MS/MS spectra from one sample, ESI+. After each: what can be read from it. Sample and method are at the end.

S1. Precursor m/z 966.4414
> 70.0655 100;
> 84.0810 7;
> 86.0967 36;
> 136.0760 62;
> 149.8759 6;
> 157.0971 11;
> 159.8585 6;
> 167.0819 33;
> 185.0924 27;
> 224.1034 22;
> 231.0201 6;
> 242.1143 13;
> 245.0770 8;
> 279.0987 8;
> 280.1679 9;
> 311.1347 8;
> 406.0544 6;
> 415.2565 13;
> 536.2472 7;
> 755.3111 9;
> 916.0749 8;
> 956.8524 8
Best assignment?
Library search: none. No confident formula. Low-mass fragments fit 167.0819 C8H11N2O2+, 157.0971 C7H13N2O2+, 136.0760 C8H10NO+, 86.0967 C5H12N+, 84.0810 C5H10N+, 70.0655 C4H8N+. Commonly read as 136.0760 (tyrosine immonium), 86.0967 (leucine or isoleucine immonium), 70.0655 (proline immonium), though other structures fit. Elutes at 167 s.

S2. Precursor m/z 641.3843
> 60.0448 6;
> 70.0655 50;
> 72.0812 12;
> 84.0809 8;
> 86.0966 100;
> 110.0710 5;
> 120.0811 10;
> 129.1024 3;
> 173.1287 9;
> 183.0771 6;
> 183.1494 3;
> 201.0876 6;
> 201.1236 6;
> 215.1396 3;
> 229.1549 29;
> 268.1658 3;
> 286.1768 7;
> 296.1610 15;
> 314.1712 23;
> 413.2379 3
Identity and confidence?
C30H53N6O9+; most likely C30H52N6O9 as [M+H]+. No structure assigned. Elutes at 224 s.
Annotated peaks: m/z 60.0448 C2H6NO+; m/z 70.0655 C4H8N+; m/z 72.0812 C4H10N+; m/z 84.0809 C5H10N+; m/z 86.0966 C5H12N+; m/z 110.0710 C5H8N3+; m/z 120.0811 C8H10N+; m/z 173.1287 C8H17N2O2+; m/z 183.0771 C8H11N2O3+; m/z 201.1236 C9H17N2O3+; m/z 229.1549 C11H21N2O3+; m/z 286.1768 C13H24N3O4+; m/z 296.1610 C14H22N3O4+; m/z 314.1712 C14H24N3O5+

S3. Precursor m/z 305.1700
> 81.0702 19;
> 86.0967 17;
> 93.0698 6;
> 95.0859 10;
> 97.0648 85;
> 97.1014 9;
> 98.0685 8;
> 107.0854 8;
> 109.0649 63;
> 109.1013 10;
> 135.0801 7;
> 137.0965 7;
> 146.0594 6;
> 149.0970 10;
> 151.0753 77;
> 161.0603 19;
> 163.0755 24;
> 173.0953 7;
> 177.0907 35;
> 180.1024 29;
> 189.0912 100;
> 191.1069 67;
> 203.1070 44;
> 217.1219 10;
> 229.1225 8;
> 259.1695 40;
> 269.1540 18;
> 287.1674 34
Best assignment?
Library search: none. Tentative formulas, best first: C13H25N2O6+ (74% of fragment height). Low-mass fragments fit 137.0965 C9H13O+, 109.1013 C8H13+, 109.0649 C7H9O+, 107.0854 C8H11+, 97.1014 C7H13+, 97.0648 C6H9O+, 95.0859 C7H11+, 93.0698 C7H9+, 86.0967 C5H12N+, 81.0702 C6H9+. Commonly read as 86.0967 (leucine or isoleucine immonium), though other structures fit. Elutes at 229 s.

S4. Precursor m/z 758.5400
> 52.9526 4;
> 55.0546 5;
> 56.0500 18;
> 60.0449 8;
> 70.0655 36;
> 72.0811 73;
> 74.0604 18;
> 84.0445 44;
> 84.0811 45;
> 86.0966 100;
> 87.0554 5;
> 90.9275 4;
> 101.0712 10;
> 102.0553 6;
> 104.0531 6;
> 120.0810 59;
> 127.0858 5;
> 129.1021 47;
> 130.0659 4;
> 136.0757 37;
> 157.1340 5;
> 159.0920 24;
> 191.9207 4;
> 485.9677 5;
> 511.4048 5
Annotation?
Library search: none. No confident formula. Low-mass fragments fit 159.0920 C10H11N2+, 136.0757 C8H10NO+, 120.0810 C8H10N+, 102.0553 C4H8NO2+, 101.0712 C4H9N2O+, 87.0554 C3H7N2O+, 86.0966 C5H12N+, 84.0811 C5H10N+, 84.0445 C4H6NO+, 74.0604 C3H8NO+, 72.0811 C4H10N+, 70.0655 C4H8N+, 60.0449 C2H6NO+, 56.0500 C3H6N+, 55.0546 C4H7+. Commonly read as 159.0920 (tryptophan immonium), 136.0757 (tyrosine immonium), 120.0810 (phenylalanine immonium), though other structures fit. Elutes at 246 s.

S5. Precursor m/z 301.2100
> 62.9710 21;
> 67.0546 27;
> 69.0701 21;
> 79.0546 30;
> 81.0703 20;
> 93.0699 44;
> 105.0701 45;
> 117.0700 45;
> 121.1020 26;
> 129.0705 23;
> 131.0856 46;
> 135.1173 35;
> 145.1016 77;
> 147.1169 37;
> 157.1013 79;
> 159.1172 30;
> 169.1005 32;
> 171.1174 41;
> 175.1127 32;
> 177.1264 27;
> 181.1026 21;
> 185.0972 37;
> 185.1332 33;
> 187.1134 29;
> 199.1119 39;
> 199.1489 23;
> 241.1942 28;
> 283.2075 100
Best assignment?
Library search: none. No confident formula. Low-mass fragments fit 93.0699 C7H9+, 81.0703 C6H9+, 79.0546 C6H7+, 69.0701 C5H9+, 67.0546 C5H7+. Elutes at 260 s.

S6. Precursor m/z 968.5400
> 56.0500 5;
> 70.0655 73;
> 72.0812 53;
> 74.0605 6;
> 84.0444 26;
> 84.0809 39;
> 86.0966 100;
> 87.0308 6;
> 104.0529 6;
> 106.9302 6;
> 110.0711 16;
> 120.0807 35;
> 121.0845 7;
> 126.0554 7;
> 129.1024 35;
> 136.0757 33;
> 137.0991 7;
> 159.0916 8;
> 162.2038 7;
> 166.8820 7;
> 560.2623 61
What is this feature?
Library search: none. No confident formula. Low-mass fragments fit 159.0916 C10H11N2+, 136.0757 C8H10NO+, 126.0554 C6H8NO2+, 120.0807 C8H10N+, 110.0711 C5H8N3+, 86.0966 C5H12N+, 84.0809 C5H10N+, 84.0444 C4H6NO+, 74.0605 C3H8NO+, 72.0812 C4H10N+, 70.0655 C4H8N+, 56.0500 C3H6N+. Commonly read as 136.0757 (tyrosine immonium), 120.0807 (phenylalanine immonium), 110.0711 (histidine immonium), though other structures fit. Elutes at 297 s.

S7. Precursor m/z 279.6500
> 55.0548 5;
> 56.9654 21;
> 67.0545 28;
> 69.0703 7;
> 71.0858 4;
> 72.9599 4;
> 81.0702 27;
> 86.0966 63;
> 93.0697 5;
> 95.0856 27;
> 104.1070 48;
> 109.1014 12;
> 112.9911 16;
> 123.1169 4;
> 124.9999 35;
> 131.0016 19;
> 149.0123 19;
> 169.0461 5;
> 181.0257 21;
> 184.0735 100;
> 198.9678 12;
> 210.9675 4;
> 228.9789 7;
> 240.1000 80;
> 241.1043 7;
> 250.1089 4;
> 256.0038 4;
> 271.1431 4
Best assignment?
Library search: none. No confident formula. Low-mass fragments fit 69.0703 C5H9+, 67.0545 C5H7+. Elutes at 349 s.

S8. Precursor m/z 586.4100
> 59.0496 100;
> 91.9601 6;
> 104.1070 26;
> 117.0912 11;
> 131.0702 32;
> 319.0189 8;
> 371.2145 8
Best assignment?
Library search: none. Tentative formulas, best first: C35H56NO6+ (75% of fragment height). If C35H56NO6+: assigned ions: 131.0702 C6H11O3+, 117.0912 C6H13O2+, 104.1070 C5H14NO+, 59.0496 C3H7O+. Elutes at 400 s.

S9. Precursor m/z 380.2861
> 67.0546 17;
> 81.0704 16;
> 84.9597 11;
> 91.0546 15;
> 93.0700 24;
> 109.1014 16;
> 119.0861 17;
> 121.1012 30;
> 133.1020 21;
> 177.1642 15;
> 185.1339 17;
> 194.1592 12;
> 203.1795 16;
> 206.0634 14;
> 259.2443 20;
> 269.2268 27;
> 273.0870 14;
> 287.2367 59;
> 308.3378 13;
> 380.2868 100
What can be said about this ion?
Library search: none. No confident formula. Low-mass fragments fit 121.1012 C9H13+, 119.0861 C9H11+, 109.1014 C8H13+, 93.0700 C7H9+, 91.0546 C7H7+, 81.0704 C6H9+, 67.0546 C5H7+. Commonly read as 91.0546 (benzyl or tropylium), though other structures fit. Elutes at 458 s.

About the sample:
Sample origin: Mus musculus
Acquired on: Q Exactive
Study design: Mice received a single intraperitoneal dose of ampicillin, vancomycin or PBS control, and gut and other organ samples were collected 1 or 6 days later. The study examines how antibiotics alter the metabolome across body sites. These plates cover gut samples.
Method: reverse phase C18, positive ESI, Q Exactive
Material: ileum
Extract: methanol-water (1:1)
Title: ABX 3D Mouse Plates 1-16
